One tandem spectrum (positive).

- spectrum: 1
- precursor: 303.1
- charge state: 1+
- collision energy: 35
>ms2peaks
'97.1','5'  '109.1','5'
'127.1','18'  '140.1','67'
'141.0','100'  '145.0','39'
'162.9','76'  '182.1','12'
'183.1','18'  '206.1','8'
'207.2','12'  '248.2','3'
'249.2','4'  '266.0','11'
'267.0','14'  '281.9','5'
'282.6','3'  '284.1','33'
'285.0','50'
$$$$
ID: Ion formula probably C15H20NaO5+. This spectrum alone may not be enough to confirm it. Elutes at 19.4 min.

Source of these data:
Listed for the study as a whole: Medicago truncatula, blank sample
Instrument: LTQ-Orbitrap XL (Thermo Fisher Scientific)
Sample: treatment: 15N-labeled; tissue: shoot; cultivar: Jemalong A17
Title: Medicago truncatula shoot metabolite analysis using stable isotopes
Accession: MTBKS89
